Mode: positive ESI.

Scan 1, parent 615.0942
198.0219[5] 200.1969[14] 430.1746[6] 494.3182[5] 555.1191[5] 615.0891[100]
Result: Tentative composition C23H24BrN10O4S+. Retention time: 163 s.

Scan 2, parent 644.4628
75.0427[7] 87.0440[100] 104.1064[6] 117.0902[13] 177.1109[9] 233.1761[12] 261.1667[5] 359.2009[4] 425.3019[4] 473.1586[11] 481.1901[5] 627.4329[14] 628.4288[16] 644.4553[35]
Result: Tentative composition C31H66NO12+. This spectrum alone may not be enough to confirm it. Retention time: 170 s.
Peak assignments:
m/z 644.4553 C31H66NO12+ (precursor)
m/z 628.4288 C30H62NO12+
m/z 627.4329 C31H63O12+
m/z 233.1761 C15H23NO+•
m/z 117.0902 C6H13O2+
m/z 87.0440 C4H7O2+

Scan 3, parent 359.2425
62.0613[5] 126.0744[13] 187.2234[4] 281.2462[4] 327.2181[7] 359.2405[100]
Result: Tentative composition C17H36NaO6+. This ion alone may not settle the call. Retention time: 173 s.

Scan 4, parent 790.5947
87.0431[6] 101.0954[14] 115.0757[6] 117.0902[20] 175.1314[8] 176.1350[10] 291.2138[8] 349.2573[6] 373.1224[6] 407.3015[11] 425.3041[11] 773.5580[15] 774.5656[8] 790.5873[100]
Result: Likely CC(O)COC(C)COC(C)COC(C)COC(C)COC(C)COC(C)COC(C)COC(C)COC(C)COC(C)COC(C)COC(C)CO (C39H80O14, [M+NH4]+). Class: Organooxygen compounds. This scan alone may not settle the call. Retention time: 176 s.
Peak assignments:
m/z 790.5873 C39H84NO14+ (precursor)
m/z 773.5580 C39H81O14+
m/z 425.3041 C28H41O3+
m/z 407.3015 C21H43O7+
m/z 349.2573 C18H37O6+
m/z 117.0902 C6H13O2+
m/z 115.0757 C6H11O2+
m/z 101.0954 C6H13O+
m/z 87.0431 C4H7O2+
Candidates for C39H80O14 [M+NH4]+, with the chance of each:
CC(O)COC(C)COC(C)COC(C)COC(C)COC(C)COC(C)COC(C)COC(C)COC(C)COC(C)COC(C)COC(C)CO: 0.71
not listed: 0.29

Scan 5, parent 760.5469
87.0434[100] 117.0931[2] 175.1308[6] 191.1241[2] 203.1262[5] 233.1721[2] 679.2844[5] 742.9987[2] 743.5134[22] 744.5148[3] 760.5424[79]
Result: Neutral losses: NH3 to 743.5134. Low-mass fragments fit 87.0434 C4H7O2+. Retention time: 177 s.

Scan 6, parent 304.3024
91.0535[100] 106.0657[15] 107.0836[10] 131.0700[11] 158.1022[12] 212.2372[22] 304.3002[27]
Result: Tentatively Benzododecinium, CCCCCCCCCCCC[N+](C)(C)Cc1ccccc1 or a related isomer (C21H38N, [M]+). Class: Benzene and substituted derivatives. Retention time: 177 s.
Peak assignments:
m/z 304.3002 C21H38N+ (precursor)
m/z 212.2372 C14H30N+
m/z 106.0657 C7H8N+
m/z 91.0535 C7H7+
Candidates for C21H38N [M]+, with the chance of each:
Benzododecinium, CCCCCCCCCCCC[N+](C)(C)Cc1ccccc1: 0.58
not listed: 0.42

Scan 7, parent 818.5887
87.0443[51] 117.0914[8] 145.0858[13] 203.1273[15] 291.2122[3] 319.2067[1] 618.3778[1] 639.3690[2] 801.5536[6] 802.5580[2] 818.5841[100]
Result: Neutral losses: NH3 to 801.5536. Low-mass fragments fit 117.0914 C6H13O2+, 87.0443 C4H7O2+. Retention time: 180 s.

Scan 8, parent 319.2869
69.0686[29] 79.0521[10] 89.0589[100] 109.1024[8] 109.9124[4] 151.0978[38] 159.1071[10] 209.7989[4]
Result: Ion C18H39O4+, likely [M+H]+ of C18H38O4; structure open. Class: Organooxygen compounds. Retention time: 182 s.
Candidates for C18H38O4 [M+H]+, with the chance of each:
Triethylene Glycol Monododecyl Ether, CCCCCCCCCCCCOCCOCCOCCO: 0.30
not listed: 0.70

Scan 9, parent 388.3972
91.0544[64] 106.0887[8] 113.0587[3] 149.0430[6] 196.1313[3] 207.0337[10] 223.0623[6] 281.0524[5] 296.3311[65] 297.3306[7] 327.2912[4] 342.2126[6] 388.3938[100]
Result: Tentatively N-Benzyldimethylstearyl ammonium, CCCCCCCCCCCCCCCCCC[N+](C)(C)Cc1ccccc1 or a related isomer (C27H50N, [M]+). This scan alone may not settle the call. Retention time: 193 s.
Peak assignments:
m/z 388.3938 C27H50N+ (precursor)
m/z 296.3311 C20H42N+
m/z 91.0544 C7H7+
Candidates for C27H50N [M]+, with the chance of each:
N-Benzyldimethylstearyl ammonium, CCCCCCCCCCCCCCCCCC[N+](C)(C)Cc1ccccc1: 0.52
not listed: 0.48

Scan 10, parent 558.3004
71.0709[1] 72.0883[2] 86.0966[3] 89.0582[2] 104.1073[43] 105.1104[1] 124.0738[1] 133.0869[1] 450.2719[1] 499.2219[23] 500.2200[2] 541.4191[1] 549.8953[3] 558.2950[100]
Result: A weak lead: LPC 18:2, C26H50NO7P, [M+K]+. Retention time: 204 s.
Peak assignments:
m/z 558.2950 C26H50KNO7P+ (precursor)
m/z 499.2219 C23H41KO7P+
m/z 104.1073 C5H14NO+
m/z 86.0966 C5H12N+

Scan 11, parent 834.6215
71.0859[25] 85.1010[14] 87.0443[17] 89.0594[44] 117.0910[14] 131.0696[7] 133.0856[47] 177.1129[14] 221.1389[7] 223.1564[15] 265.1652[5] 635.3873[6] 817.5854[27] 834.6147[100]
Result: Tentative composition C41H88NO15+. Class: Organooxygen compounds. Retention time: 205 s.
Peak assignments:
m/z 834.6147 C41H88NO15+ (precursor)
m/z 817.5854 C41H85O15+
m/z 635.3873 C28H59O15+
m/z 265.1652 C12H25O6+
m/z 223.1564 C13H21NO2+•
m/z 221.1389 C10H21O5+
m/z 177.1129 C8H17O4+
m/z 133.0856 C6H13O3+
m/z 131.0696 C6H11O3+
m/z 117.0910 C6H13O2+
m/z 89.0594 C4H9O2+
m/z 87.0443 C4H7O2+
m/z 85.1010 C6H13+
m/z 71.0859 C5H11+

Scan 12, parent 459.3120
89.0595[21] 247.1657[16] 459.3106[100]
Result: Ion C23H48KO6+, likely [M+K]+ of C23H48O6; structure open. Class: Organooxygen compounds. This ion alone may not settle the call. Retention time: 213 s.

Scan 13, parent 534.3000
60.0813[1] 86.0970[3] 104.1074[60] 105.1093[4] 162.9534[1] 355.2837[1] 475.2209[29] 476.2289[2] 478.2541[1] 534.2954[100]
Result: Likely the lipid LPC 16:0 (C24H50NO7P, [M+K]+). Retention time: 214 s.
Peak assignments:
m/z 534.2954 C24H50KNO7P+ (precursor)
m/z 475.2209 C21H41KO7P+
m/z 104.1074 C5H14NO+
m/z 86.0970 C5H12N+

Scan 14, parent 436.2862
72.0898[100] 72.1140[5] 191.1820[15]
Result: Ion formula C21H43NO6P+; adduct and structure open. This ion alone may not settle the call. Much of the strong signal is not assigned to this ion. Retention time: 223 s.

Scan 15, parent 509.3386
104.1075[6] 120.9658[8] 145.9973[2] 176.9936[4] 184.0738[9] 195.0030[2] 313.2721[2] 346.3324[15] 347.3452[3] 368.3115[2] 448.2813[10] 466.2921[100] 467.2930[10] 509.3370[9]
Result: Low-mass fragments fit 104.1075 C5H14NO+. Candidate ion formulas, none certain: C24H50N2O7P+ 0.21. Retention time: 225 s.

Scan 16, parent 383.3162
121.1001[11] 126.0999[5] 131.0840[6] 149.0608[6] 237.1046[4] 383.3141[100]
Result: Tentative composition C21H44NaO4+. This ion alone may not settle the call. Retention time: 266 s.
Peak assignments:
m/z 383.3141 C21H44NaO4+ (precursor)
m/z 121.1001 C9H13+

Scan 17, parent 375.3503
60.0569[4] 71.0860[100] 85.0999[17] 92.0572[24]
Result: Tentative composition C22H47O4+. Retention time: 282 s.
Peak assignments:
m/z 71.0860 C5H11+
Candidates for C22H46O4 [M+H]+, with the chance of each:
2-(3-hexadecoxy-2-methoxypropoxy)ethanol, CCCCCCCCCCCCCCCCOCC(COCCO)OC: 0.08
2-[2-(2-hexadecoxyethoxy)ethoxy]ethanol, CCCCCCCCCCCCCCCCOCCOCCOCCO: 0.04
not listed: 0.88

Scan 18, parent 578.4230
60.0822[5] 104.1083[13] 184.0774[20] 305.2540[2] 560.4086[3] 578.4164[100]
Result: Ion formula C30H61NO7P+; adduct and structure open. This scan alone may not settle the call. Retention time: 289 s.

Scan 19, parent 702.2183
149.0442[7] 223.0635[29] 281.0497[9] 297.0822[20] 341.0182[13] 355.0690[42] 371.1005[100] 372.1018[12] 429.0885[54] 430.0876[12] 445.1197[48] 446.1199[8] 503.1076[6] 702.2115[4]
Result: Likely siloxane background ion. Retention time: 298 s.

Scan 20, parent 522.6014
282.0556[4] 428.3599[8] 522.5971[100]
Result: Tentative composition C36H76N+. This scan alone may not settle the call. Retention time: 310 s.

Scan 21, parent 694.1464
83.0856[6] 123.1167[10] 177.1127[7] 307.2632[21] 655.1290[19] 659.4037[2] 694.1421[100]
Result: Low-mass fragments fit 123.1167 C9H15+, 83.0856 C6H11+. Retention time: 312 s.

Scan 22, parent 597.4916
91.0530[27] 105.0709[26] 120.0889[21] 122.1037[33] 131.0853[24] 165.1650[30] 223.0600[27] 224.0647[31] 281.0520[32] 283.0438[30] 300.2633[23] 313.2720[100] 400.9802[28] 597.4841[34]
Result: Tentative composition C39H65O4+. Retention time: 322 s.

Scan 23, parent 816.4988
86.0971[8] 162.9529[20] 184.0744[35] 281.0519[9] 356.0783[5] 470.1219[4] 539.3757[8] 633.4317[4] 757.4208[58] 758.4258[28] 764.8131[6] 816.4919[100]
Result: Neutral losses: C3H9N to 757.4208. Low-mass fragments fit 86.0971 C5H12N+. Retention time: 340 s.

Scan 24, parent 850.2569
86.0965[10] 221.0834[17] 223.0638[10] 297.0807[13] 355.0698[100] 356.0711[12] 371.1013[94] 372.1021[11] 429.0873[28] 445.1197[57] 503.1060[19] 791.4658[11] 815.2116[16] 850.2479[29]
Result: Likely siloxane background ion. Retention time: 340 s.

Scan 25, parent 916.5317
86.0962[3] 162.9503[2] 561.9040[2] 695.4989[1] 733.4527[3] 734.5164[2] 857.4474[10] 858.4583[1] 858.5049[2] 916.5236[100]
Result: Neutral losses: C3H9N to 857.4474. Low-mass fragments fit 86.0962 C5H12N+. Often a marker: 86.0962 (leucine or isoleucine immonium); isomers are possible. Retention time: 349 s.

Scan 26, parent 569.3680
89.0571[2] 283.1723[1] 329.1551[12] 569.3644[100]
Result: Ion C30H58KO5S+, likely [M+K]+ of C30H58O5S; structure open. This ion alone may not settle the call. Retention time: 353 s.
Peak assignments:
m/z 569.3644 C30H58KO5S+ (precursor)
m/z 329.1551 C15H30KO3S+
m/z 283.1723 C16H27O2S+

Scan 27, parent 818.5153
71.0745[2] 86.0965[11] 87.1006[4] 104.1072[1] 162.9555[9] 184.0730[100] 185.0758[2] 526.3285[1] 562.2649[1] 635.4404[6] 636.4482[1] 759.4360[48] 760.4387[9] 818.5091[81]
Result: Neutral losses: C3H9N to 759.4360. Low-mass fragments fit 86.0965 C5H12N+. Retention time: 360 s.

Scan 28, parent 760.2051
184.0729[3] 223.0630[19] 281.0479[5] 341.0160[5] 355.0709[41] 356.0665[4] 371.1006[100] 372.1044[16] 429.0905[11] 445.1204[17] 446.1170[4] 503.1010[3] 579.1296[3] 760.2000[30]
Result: Likely siloxane background ion. Retention time: 362 s.

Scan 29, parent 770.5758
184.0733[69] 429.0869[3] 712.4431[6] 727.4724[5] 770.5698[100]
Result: Tentative composition C43H81NO8P+. Retention time: 374 s.
Peak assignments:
m/z 770.5698 C43H81NO8P+ (precursor)
m/z 184.0733 C5H15NO4P+

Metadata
MS platform: 6560 Q-TOF LC/MS
Study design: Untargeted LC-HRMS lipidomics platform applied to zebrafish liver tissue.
Sample: run type: pooled QC
Project: Lipidomics of zebrafish liver tissues
Accession: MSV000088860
